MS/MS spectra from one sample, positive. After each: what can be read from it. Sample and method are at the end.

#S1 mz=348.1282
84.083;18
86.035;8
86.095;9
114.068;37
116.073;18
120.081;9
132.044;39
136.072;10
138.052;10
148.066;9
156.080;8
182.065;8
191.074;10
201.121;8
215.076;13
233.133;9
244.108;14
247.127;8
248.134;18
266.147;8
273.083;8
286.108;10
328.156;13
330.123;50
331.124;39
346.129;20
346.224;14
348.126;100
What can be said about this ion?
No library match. Formula: undetermined. By mass alone: 86.095 C5H12N+. It comes off at 2.3 min.

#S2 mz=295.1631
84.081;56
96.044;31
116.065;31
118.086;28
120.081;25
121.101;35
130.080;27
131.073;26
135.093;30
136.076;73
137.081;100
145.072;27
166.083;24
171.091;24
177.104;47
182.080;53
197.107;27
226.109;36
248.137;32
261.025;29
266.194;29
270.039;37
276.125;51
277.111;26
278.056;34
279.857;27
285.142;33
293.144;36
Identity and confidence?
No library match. Formula: undetermined. By mass alone: 120.081 C8H10N+, 118.086 C5H12NO2+, 84.081 C5H10N+. It comes off at 2.3 min.

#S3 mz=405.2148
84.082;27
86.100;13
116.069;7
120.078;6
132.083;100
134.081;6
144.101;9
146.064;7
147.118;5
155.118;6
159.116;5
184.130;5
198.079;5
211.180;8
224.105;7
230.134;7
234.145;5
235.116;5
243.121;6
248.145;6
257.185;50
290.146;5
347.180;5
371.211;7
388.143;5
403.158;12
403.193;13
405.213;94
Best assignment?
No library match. Formula candidates: C17H33N4O5S+ (85% of fragment height). By mass alone: 116.069 C5H10NO2+, 84.082 C5H10N+. It comes off at 2.4 min.

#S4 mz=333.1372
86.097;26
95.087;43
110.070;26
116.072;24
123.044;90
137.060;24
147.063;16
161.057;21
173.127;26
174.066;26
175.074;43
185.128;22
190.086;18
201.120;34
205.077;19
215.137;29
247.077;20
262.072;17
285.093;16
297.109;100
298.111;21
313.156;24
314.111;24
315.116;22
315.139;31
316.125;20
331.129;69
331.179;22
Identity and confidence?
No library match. Formula: undetermined. By mass alone: 116.072 C5H10NO2+, 95.087 C7H11+, 86.097 C5H12N+. It comes off at 2.4 min.

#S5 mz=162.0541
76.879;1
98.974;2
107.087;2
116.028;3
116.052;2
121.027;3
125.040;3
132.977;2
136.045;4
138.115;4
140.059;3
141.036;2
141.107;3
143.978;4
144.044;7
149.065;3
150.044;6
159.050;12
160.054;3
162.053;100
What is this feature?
Best ion formula, uncertain: C9H8NO2+. It comes off at 2.9 min.

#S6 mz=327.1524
123.079;13 = C8H11O+
164.070;13 = C9H10NO2+ (loss of C6H13NO4)
166.046;14
175.111;14 = C12H15O+ (loss of C3H8N2O5)
178.120;25 = C11H16NO+ (loss of C4H7NO5)
199.107;15 = C9H15N2O3+ (loss of C6H8O3)
211.026;11
222.114;53 = C12H16NO3+ (loss of C3H7NO3)
223.114;18
224.121;21
236.131;14
249.118;21
250.103;100
251.106;14
263.112;12
264.122;42 = C14H18NO4+ (loss of CH5NO2)
267.131;68 = C13H19N2O4+ (loss of C2H4O2)
268.141;14
274.107;34 = C15H16NO4+ (loss of 2 H2O + NH3)
275.110;17
281.154;12
291.130;14 = C15H19N2O4+ (loss of 2 H2O)
292.074;13
292.117;86 = C15H18NO5+ (loss of H2O + NH3)
293.119;11
309.126;19
325.167;22
325.197;21
Which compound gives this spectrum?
Best ion formula, uncertain: C15H23N2O6+. It comes off at 2.9 min.

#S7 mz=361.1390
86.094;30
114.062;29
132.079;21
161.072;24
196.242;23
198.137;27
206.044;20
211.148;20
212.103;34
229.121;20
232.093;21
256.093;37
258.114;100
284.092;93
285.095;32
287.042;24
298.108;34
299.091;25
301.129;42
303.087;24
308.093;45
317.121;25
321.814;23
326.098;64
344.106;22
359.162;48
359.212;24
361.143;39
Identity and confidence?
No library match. Formula candidates: C18H21N2O6+ (73% of fragment height). By mass alone: 86.094 C5H12N+. It comes off at 3.0 min.

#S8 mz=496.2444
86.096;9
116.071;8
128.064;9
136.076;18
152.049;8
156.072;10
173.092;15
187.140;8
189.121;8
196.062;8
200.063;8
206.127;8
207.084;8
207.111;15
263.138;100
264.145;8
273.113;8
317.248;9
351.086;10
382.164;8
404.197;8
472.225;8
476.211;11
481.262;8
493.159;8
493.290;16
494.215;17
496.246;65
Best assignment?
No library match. Formula: undetermined. By mass alone: 116.071 C5H10NO2+, 86.096 C5H12N+. It comes off at 3.0 min.

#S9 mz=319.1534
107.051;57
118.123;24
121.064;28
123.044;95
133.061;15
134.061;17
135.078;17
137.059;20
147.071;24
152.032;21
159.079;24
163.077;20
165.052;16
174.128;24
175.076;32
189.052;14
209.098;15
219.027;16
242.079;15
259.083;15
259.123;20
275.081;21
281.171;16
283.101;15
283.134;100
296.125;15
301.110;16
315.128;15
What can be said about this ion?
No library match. Formula: undetermined. Mass differences fit 2 H2O to 283.134. By mass alone: 118.123 C6H16NO+. It comes off at 3.1 min.

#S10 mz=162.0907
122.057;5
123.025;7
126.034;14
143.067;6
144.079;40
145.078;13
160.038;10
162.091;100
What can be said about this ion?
Likely formula C10H11NO ([M+H]+, ion C10H12NO+). It comes off at 3.3 min.

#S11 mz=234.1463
110.073;8
115.055;5 = C9H7+ (loss of C5H13NO2)
145.072;6
150.065;7
151.092;4
151.112;10 = C10H15O+ (loss of C4H5NO)
159.049;5
162.061;15
166.020;5
171.046;5
171.066;4
172.075;8 = C11H10NO+ (loss of C3H10O)
173.081;13
182.090;5
197.120;6
201.115;76
202.118;9
207.077;4
208.084;5
211.077;6
211.151;5
213.139;5
214.082;5
215.124;17
216.137;100 = C14H18NO+ (loss of H2O)
217.148;8
226.111;5
234.148;43 = C14H20NO2+ precursor
What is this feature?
Ion formula C14H20NO2+; adduct and structure open. A better scan would help confirm this. It comes off at 3.3 min.

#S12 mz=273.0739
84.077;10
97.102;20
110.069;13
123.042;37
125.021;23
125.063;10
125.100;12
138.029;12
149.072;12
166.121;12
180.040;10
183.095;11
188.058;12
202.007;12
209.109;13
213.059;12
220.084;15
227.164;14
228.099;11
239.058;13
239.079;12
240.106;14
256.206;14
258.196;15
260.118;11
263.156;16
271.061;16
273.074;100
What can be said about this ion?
Best ion formula, uncertain: C15H13O5+. A better scan would help confirm this. It comes off at 3.3 min.

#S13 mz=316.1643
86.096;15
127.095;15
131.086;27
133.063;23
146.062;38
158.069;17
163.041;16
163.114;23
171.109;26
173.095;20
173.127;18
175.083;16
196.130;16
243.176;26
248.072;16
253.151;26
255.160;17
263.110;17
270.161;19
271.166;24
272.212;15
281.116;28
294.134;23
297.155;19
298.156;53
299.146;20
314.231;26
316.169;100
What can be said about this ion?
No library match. Formula: undetermined. Mass differences fit H2O to 298.156, CH2O2 to 270.161. By mass alone: 86.096 C5H12N+. It comes off at 3.5 min.

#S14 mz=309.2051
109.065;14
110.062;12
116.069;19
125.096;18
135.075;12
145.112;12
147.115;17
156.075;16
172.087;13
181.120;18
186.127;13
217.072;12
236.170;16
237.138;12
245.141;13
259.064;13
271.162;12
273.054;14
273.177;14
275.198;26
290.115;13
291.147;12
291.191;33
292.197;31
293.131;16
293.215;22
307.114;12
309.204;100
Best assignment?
Best ion formula, uncertain: C18H29O4+. A better scan would help confirm this. Much of the strong signal is not assigned to this ion. It comes off at 3.7 min.

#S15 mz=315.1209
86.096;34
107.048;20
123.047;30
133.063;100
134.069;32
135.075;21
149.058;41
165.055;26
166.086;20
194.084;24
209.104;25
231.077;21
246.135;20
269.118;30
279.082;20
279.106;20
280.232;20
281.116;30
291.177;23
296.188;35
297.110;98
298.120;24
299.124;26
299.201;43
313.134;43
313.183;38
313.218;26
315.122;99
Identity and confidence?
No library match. Formula: undetermined. Mass differences fit H2O to 297.110. By mass alone: 86.096 C5H12N+. It comes off at 3.8 min.

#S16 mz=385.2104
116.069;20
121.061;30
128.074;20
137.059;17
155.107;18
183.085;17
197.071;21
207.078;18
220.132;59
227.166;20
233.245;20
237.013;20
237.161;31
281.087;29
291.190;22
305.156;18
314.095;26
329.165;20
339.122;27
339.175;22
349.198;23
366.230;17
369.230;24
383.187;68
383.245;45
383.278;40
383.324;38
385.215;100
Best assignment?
Best ion formula, uncertain: C22H29N2O4+. A better scan would help confirm this. Much of the strong signal is not assigned to this ion. It comes off at 3.8 min.

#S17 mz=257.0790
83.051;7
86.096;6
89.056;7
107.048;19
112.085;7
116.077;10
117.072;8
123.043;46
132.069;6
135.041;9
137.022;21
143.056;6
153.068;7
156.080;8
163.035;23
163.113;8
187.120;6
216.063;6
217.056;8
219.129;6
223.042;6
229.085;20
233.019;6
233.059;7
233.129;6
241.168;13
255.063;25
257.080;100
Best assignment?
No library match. Formula candidates: C10H14ClN4O2+ (59% of fragment height). Mass differences fit CO to 229.085. By mass alone: 86.096 C5H12N+. It comes off at 3.8 min.

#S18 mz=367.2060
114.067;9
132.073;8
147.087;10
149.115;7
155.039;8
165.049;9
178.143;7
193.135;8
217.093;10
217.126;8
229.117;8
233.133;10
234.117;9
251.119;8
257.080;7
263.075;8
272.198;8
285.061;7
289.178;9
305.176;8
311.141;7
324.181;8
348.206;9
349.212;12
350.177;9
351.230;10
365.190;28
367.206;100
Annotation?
Best ion formula, uncertain: C20H31O6+. A better scan would help confirm this. It comes off at 3.8 min.

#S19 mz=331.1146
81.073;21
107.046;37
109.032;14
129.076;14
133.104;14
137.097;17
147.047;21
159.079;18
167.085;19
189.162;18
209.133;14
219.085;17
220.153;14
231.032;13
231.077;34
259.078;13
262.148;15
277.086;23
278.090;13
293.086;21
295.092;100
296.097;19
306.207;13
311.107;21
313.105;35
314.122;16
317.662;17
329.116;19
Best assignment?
Best ion formula, uncertain: C18H19O6+. A better scan would help confirm this. It comes off at 3.8 min.

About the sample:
Sample origin: Mus musculus
Acquired on: maXis
Treatment: normal chow diet
Method: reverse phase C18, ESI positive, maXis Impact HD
Time: 2 months
Antibiotics: none
Material: feces
Extract: ethanol-water (9:1)
Strain: C57Bl/6
Dataset: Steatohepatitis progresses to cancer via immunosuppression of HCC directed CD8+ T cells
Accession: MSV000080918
